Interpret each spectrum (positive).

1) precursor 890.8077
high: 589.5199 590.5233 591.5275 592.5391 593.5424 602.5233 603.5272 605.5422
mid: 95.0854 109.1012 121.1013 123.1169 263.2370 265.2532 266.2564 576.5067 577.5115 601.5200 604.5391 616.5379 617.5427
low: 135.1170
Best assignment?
Best ion formula, uncertain: C56H106NO6+. What was isolated is the M+2 isotope of that ion. RT = 28.0 min

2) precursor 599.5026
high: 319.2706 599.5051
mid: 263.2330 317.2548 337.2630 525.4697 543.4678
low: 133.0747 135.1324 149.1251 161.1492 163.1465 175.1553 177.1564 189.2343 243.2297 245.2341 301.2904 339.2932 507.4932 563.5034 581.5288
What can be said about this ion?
Best ion formula, uncertain: C39H67O4+. RT = 27.3 min

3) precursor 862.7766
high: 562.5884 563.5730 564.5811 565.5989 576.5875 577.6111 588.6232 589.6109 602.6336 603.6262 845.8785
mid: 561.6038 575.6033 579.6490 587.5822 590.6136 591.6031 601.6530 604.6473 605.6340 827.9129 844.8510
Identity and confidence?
Best ion formula, uncertain: C54H102NO6+. What was isolated is the M+2 isotope of that ion. RT = 27.6 min

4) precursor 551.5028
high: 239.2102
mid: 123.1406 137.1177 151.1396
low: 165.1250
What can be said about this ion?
Composition C35H67O4+; not identified further. This scan alone may not settle the call. RT = 28.2 min

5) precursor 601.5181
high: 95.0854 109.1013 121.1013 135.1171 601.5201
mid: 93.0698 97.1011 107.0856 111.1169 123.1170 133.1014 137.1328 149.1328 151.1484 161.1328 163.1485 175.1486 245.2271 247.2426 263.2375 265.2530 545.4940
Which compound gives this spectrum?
Ion C39H69O4+, likely [M+H-H2O]+ of C39H70O5; structure open. RT = 27.7 min.
Fragment ions: 93.0698 C7H9+; 95.0854 C7H11+; 97.1011 C7H13+; 107.0856 C8H11+; 109.1013 C8H13+; 111.1169 C8H15+; 121.1013 C9H13+; 123.1170 C9H15+; 133.1014 C10H13+; 135.1171 C10H15+; 137.1328 C10H17+; 149.1328 C11H17+; 151.1484 C11H19+; 161.1328 C12H17+; 163.1485 C12H19+; 175.1486 C13H19+; 245.2271 C18H29+; 247.2426 C18H31+; 263.2375 C18H31O+; 265.2530 C18H33O+; 545.4940 C36H65O3+; 601.5201 C39H69O4+ (precursor)

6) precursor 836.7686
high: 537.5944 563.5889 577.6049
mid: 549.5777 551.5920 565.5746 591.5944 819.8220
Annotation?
Composition C52H102NO6+; not identified further. This scan alone may not settle the call. RT = 27.9 min

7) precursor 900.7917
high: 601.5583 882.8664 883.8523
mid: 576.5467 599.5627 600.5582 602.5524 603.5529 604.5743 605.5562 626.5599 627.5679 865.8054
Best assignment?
Best ion formula, uncertain: C57H104NO6+. What was isolated is the M+2 isotope of that ion. RT = 27.5 min

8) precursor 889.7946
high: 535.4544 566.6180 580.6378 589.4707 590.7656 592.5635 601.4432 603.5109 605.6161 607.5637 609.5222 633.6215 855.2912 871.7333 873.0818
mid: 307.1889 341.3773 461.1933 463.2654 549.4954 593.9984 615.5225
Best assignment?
Best ion formula, uncertain: C55H105N2O6+. This ion alone may not settle the call. RT = 27.8 min

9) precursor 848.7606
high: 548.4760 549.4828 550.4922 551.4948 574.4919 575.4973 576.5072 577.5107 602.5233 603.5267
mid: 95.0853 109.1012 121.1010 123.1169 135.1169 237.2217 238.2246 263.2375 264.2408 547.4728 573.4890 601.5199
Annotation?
Composition C53H100NO6+; not identified further. What was isolated is the M+2 isotope of that ion. RT = 27.2 min

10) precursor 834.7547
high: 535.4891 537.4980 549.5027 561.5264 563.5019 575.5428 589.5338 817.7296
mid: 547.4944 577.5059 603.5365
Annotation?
Composition C52H100NO6+; not identified further. Class: Glycerolipids. RT = 27.4 min.
Fragment ions: 547.4944 C32H67O6+; 561.5264 C37H69O3+; 563.5019 C36H67O4+; 575.5428 C38H71O3+; 603.5365 C39H71O4+; 817.7296 C52H97O6+

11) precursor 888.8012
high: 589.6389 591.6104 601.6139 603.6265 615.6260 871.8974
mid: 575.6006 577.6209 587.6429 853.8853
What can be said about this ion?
Composition C56H106NO6+; not identified further. This scan alone may not settle the call. RT = 28.1 min

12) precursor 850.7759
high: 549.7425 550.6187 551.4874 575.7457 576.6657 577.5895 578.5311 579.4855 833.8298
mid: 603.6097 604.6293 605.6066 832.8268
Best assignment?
Best ion formula, uncertain: C53H102NO6+. What was isolated is the M+2 isotope of that ion. RT = 27.7 min

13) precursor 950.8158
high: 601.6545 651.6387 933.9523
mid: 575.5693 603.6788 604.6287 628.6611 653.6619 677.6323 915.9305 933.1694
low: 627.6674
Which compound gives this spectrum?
Best ion formula, uncertain: C61H108NO6+. This scan alone may not settle the call. RT = 27.6 min

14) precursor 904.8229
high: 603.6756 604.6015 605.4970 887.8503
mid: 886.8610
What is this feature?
Best ion formula, uncertain: C57H108NO6+. What was isolated is the M+2 isotope of that ion. RT = 28.2 min

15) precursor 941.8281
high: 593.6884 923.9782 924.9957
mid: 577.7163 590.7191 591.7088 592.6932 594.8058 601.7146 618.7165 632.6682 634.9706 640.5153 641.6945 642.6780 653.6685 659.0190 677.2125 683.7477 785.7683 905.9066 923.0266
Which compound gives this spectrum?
Composition C59H109N2O6+; not identified further. This ion alone may not settle the call. RT = 27.8 min

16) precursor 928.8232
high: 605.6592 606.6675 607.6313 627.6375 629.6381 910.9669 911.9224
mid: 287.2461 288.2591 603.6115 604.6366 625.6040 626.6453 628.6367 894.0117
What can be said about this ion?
Best ion formula, uncertain: C59H108NO6+. What was isolated is the M+2 isotope of that ion. RT = 28.1 min

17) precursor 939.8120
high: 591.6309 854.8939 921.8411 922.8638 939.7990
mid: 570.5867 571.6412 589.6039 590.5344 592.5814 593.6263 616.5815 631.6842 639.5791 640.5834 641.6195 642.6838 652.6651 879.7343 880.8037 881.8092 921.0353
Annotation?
Best ion formula, uncertain: C59H107N2O6+. This ion alone may not settle the call. RT = 27.6 min

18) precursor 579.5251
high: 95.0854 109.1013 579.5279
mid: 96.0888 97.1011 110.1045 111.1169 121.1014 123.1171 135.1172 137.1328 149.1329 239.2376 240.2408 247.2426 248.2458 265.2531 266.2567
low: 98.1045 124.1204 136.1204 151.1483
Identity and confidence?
By mass alone: 151.1483 C11H19+, 149.1329 C11H17+, 137.1328 C10H17+, 135.1172 C10H15+, 123.1171 C9H15+, 121.1014 C9H13+, 111.1169 C8H15+, 109.1013 C8H13+, 97.1011 C7H13+, 95.0854 C7H11+. No confident formula. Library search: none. RT = 28.2 min

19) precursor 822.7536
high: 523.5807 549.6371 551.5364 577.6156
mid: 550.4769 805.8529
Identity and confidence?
Best ion formula, uncertain: C51H100NO6+. This scan alone may not settle the call. RT = 27.7 min

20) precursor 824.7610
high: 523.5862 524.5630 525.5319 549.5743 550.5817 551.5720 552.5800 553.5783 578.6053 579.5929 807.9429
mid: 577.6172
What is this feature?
Best ion formula, uncertain: C51H100NO6+. What was isolated is the M+2 isotope of that ion. RT = 27.7 min

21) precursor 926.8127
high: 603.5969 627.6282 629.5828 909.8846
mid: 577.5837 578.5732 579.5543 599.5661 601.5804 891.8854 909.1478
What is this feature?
Best ion formula, uncertain: C59H108NO6+. This scan alone may not settle the call. RT = 27.8 min

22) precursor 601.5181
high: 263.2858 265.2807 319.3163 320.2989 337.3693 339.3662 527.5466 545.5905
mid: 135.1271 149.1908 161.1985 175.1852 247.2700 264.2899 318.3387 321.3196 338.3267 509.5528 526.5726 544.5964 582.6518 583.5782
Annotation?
Best ion formula, uncertain: C39H69O4+. This scan alone may not settle the call. RT = 27.3 min

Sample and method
Acquired on: LTQ Velos ETD
Run type: pooled QC
Method: LC-MS/MS lipidomics positive mode
Title: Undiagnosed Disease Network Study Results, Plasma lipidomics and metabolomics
